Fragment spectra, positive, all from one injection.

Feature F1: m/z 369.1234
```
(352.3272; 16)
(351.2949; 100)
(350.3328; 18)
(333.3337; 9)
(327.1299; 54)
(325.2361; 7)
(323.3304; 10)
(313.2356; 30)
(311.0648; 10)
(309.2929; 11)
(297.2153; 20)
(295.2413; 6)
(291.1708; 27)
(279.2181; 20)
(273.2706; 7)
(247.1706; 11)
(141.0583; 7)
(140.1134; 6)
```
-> Best ion formula, uncertain: C21H22O4P+. This scan alone may not settle the call. Retention 997 s.

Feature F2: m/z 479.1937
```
(353.1869; 9) C19H30O4P+
(338.2766; 7)
(323.1768; 7) C18H28O3P+
(273.0282; 38) C7H15O7P2+
(267.1142; 4) C14H20O3P+
(243.0177; 17) C6H13O6P2+
(227.0674; 9)
(211.0516; 19) C10H12O3P+
(209.0572; 16) C7H14O5P+
(206.9816; 5) C2H9O7P2+
(195.0413; 12) C6H12O5P+
(179.0465; 40) C6H12O4P+
(165.0310; 8) C5H10O4P+
(159.0204; 9) C6H8O3P+
(147.0801; 7) C10H11O+
(147.0204; 51) C5H8O3P+
(127.0153; 92) C2H8O4P+
(117.0097; 100)
```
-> C21H37O8P2+; most likely C21H36O8P2 as [M+H]+. No structure assigned. Retention 989 s.
Chance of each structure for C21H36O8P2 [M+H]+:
- COP(=O)(OC)OCC1(CO)COP(Oc2ccc(C(C)(C)C)cc2C(C)(C)C)OC1 (in silico) (0.13)
- other (0.87)

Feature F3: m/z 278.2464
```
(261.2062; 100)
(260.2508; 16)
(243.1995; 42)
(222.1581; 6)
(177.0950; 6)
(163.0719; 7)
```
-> The ion is C18H32NO+. This scan alone may not settle the call. Retention 1083 s.

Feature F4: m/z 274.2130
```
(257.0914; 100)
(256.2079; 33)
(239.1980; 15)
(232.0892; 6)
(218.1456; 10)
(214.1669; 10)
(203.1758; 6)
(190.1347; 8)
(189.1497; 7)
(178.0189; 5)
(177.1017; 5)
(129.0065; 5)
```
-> The ion is C16H29NNaO+. This ion alone may not settle the call. Much of the strong signal is not assigned to this ion. Retention 1071 s.

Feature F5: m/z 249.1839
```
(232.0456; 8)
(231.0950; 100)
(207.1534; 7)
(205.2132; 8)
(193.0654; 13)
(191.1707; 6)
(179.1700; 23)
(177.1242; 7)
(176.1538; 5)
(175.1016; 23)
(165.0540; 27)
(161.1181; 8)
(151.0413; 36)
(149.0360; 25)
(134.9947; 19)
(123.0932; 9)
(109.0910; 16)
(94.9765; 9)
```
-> The ion is C16H25O2+. This scan alone may not settle the call. Much of the strong signal is not assigned to this ion. Retention 1040 s.

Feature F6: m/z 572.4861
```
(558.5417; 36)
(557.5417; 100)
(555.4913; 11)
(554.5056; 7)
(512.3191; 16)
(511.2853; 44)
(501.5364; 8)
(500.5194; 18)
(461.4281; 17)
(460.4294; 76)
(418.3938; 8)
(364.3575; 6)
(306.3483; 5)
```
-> Best ion formula, uncertain: C33H66NO6+. This scan alone may not settle the call. Retention 1074 s.

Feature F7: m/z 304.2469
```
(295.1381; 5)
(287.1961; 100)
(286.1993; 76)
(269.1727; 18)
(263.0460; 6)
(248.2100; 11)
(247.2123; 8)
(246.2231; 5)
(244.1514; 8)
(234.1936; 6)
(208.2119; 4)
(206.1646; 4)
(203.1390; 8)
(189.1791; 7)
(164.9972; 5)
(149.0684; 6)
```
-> Best ion formula, uncertain: C16H34NO4+. This scan alone may not settle the call. Much of the strong signal is not assigned to this ion. Retention 1077 s.

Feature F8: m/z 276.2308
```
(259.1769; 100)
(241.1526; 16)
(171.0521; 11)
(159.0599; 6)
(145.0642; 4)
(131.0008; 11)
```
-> The ion is C18H30NO+. This scan alone may not settle the call. Much of the strong signal is not assigned to this ion. Retention 1002 s.

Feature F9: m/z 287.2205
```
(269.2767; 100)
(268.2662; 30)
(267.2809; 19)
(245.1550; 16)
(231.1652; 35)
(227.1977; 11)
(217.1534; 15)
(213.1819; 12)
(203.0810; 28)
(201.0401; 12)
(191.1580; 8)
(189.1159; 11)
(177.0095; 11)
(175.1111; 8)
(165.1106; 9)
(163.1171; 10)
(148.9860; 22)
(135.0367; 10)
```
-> The ion is C16H31O4+. This scan alone may not settle the call. Much of the strong signal is not assigned to this ion. Retention 1069 s.

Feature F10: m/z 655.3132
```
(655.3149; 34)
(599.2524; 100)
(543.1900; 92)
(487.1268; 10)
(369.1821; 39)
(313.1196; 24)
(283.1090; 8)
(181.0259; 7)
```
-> Losses from the precursor: C4H8 to 599.2524. Tentative formulas, best first: C40H44N2NaO5+ (100% of fragment height). Retention 1035 s.

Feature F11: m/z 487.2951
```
(431.2338; 15) C25H36O4P+
(375.1718; 100) C21H28O4P+
(319.1089; 18) C17H20O4P+
```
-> [M+H]+ of C29H43O4P; best candidate, uncertain: CC(C)(C)c1cc2c(c(C(C)(C)C)c1)OP(=O)(O)Oc1c(cc(C(C)(C)C)cc1C(C)(C)C)C2. Retention 992 s.
Chance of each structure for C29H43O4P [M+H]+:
- CC(C)(C)c1cc2c(c(C(C)(C)C)c1)OP(=O)(O)Oc1c(cc(C(C)(C)C)cc1C(C)(C)C)C2 (0.54)
- CC(C)(C)c1ccc2c(C(C)(C)C)c1Cc1c(C(C)(C)C)ccc(c1C(C)(C)C)OP(=O)(O)O2 (0.04)
- COP1(=O)Oc2c(cc(C(C)(C)C)cc2C(C)(C)C)-c2cc(C(C)(C)C)cc(C(C)(C)C)c2O1 (0.04)
- CC(C)(C)c1cc2c(c(C(C)(C)C)c1)Cc1c(cc(C(C)(C)C)cc1C(C)(C)C)OP(=O)(O)O2 (0.04)
- other (0.34)

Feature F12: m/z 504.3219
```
(487.2958; 18) C29H44O4P+
(431.2330; 68) C25H36O4P+
(375.1711; 100) C21H28O4P+
(363.2887; 19)
(319.1089; 7) C17H20O4P+
(224.1258; 6)
(128.9529; 6)
```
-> [M+NH4]+ of C29H43O4P; best candidate, uncertain: CC(C)(C)c1cc2c(c(C(C)(C)C)c1)OP(=O)(O)Oc1c(cc(C(C)(C)C)cc1C(C)(C)C)C2. This scan alone may not settle the call. Retention 1056 s.
Chance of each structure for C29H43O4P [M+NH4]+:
- CC(C)(C)c1cc2c(c(C(C)(C)C)c1)OP(=O)(O)Oc1c(cc(C(C)(C)C)cc1C(C)(C)C)C2 (0.56)
- other (0.44)

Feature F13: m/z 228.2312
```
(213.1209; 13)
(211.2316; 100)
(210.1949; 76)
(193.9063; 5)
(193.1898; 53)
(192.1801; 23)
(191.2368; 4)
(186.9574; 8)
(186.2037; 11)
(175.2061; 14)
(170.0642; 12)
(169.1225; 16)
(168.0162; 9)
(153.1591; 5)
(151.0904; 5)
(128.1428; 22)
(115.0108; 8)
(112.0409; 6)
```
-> Best ion formula, uncertain: C14H30NO+. This scan alone may not settle the call. Much of the strong signal is not assigned to this ion. Retention 1039 s.

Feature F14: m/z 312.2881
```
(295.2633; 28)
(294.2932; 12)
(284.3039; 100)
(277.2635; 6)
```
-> Best ion formula, uncertain: C19H38NO2+. Much of the strong signal is not assigned to this ion. Retention 1043 s.

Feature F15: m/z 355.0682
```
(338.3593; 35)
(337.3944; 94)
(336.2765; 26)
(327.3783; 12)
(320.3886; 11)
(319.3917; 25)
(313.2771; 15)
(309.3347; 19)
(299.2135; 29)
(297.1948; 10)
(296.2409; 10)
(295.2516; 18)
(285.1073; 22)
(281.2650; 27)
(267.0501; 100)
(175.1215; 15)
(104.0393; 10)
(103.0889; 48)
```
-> Likely siloxane background ion. This scan alone may not settle the call. Retention 1008 s.

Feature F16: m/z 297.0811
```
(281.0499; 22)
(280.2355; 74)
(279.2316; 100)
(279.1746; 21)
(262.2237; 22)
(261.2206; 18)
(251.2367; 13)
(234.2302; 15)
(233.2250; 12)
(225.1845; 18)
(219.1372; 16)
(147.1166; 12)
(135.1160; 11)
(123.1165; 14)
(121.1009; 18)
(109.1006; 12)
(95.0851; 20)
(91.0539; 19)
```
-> Small ions: 95.0851 C7H11+, 91.0539 C7H7+. Commonly read as 91.0539 (benzyl or tropylium), though other structures fit. Retention 986 s.

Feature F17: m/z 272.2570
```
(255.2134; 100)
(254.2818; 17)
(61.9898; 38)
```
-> The ion is C16H34NO2+. Much of the strong signal is not assigned to this ion. Retention 1056 s.

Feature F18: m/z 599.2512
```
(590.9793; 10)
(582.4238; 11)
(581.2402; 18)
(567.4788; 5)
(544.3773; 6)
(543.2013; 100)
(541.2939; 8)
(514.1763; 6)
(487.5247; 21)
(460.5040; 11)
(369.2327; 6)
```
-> Tentative formulas, best first: C38H35N2O5+ (33% of fragment height). Top candidate: [M+H]+ of C38H34N2O5. Assuming C38H35N2O5+: fragments: 581.2402 C38H33N2O4+, 369.2327 C26H29N2+. Retention 1052 s.

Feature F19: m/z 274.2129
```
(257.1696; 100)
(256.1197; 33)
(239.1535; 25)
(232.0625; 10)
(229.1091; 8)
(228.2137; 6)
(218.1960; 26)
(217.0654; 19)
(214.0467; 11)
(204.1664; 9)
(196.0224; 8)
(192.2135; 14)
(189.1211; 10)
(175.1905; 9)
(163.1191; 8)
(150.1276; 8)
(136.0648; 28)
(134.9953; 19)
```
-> The ion is C16H29NNaO+. This ion alone may not settle the call. Much of the strong signal is not assigned to this ion. Retention 1013 s.

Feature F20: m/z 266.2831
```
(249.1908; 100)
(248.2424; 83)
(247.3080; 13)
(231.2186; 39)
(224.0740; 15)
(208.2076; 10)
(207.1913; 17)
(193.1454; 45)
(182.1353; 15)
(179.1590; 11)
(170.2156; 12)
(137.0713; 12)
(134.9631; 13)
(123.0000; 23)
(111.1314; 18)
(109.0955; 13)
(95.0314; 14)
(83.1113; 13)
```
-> Best ion formula, uncertain: C18H36N+. This scan alone may not settle the call. Much of the strong signal is not assigned to this ion. Retention 1065 s.

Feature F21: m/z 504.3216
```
(487.2968; 21) C29H44O4P+
(445.2319; 15)
(431.2336; 67) C25H36O4P+
(375.1714; 100) C21H28O4P+
(363.2792; 8)
(319.1087; 6) C17H20O4P+
(104.1068; 7)
```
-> Best ion formula, uncertain: C29H47NO4P+. Retention 994 s.
Chance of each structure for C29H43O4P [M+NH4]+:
- CC(C)(C)c1cc2c(c(C(C)(C)C)c1)OP(=O)(O)Oc1c(cc(C(C)(C)C)cc1C(C)(C)C)C2 (0.47)
- other (0.53)

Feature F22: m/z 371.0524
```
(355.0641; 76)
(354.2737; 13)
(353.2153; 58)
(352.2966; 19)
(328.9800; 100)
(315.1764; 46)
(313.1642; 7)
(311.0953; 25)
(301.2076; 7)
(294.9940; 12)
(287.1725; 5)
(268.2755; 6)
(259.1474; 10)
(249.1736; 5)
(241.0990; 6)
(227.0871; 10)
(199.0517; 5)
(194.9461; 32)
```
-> Likely metal adduct ion. This scan alone may not settle the call. Retention 1078 s.

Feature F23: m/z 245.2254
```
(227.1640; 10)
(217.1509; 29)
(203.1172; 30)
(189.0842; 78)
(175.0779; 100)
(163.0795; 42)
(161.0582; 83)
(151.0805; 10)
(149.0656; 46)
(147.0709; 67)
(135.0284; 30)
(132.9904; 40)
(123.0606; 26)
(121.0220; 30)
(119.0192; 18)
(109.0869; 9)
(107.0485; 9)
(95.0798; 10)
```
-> The ion is C18H29+. This scan alone may not settle the call. Much of the strong signal is not assigned to this ion. Retention 984 s.

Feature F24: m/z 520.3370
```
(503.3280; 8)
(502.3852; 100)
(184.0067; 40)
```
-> Best ion formula, uncertain: C26H51NO7P+. Much of the strong signal is not assigned to this ion. Retention 1007 s.

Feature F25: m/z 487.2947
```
(431.2340; 15) C25H36O4P+
(375.1716; 100) C21H28O4P+
(319.1090; 18) C17H20O4P+
```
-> [M+H]+ of C29H43O4P; best candidate, uncertain: CC(C)(C)c1cc2c(c(C(C)(C)C)c1)OP(=O)(O)Oc1c(cc(C(C)(C)C)cc1C(C)(C)C)C2. Retention 1059 s.
Chance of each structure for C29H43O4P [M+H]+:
- CC(C)(C)c1cc2c(c(C(C)(C)C)c1)OP(=O)(O)Oc1c(cc(C(C)(C)C)cc1C(C)(C)C)C2 (0.52)
- CC(C)(C)c1ccc2c(C(C)(C)C)c1Cc1c(C(C)(C)C)ccc(c1C(C)(C)C)OP(=O)(O)O2 (0.04)
- COP1(=O)Oc2c(cc(C(C)(C)C)cc2C(C)(C)C)-c2cc(C(C)(C)C)cc(C(C)(C)C)c2O1 (0.04)
- CC(C)(C)c1cc2c(c(C(C)(C)C)c1)Cc1c(cc(C(C)(C)C)cc1C(C)(C)C)OP(=O)(O)O2 (0.04)
- other (0.36)

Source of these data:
Organism or sample type: Homo sapiens
Acquired on: LTQ Orbitrap Velos
Study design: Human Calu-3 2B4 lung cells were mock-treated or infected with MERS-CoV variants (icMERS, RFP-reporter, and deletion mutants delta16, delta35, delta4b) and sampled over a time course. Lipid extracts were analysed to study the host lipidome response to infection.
Sample: material: Calu-3 2B4 cells; time: 18 hours; method: lipidomics, positive mode; treatment: MERS-CoV delta16 mutant infection
Data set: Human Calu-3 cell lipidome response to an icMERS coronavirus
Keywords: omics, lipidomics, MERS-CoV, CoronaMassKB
